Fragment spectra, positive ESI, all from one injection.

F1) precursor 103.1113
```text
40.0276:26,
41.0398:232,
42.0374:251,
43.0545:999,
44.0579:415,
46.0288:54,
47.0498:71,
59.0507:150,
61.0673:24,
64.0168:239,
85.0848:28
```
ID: By mass alone: 47.0498 C2H7O+, 43.0545 C3H7+. No formula scored well. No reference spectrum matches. Retention time: 1030 s.

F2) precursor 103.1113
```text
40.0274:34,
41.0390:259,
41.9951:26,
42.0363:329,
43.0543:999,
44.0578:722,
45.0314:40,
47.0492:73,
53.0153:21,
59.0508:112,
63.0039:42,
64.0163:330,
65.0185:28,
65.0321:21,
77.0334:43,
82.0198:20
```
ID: Likely formula C6H14O ([M+H]+, ion C6H15O+). Much of the strong signal is not assigned to this ion. Retention time: 758 s.

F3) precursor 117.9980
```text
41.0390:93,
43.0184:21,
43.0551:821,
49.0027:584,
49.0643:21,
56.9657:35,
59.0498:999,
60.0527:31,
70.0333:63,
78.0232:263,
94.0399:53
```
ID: No formula scored well. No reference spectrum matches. Retention time: 183 s.

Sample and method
Organism: Fraxinus excelsior
MS platform: 6520 Q-TOF LC/MS (Agilent)
Study design: Untargeted leaf metabolomics of ash (Fraxinus excelsior) trees with low or high susceptibility to ash dieback caused by Hymenoscyphus fraxineus. Five tolerant and five susceptible genotypes were each sampled in triplicate to find discriminating features such as iridoid glycosides.
Material: leaf
Health: high susceptibility to ash dieback
Extract: 80% methanol
Genotype: tree genotype H
Title: MetaboLights MTBLS372 - GNPS Metabolomic profiling of Fraxinus excelsior genotypes tolerant or susceptible to ash dieback disease reveals changes in iridoid glycosides
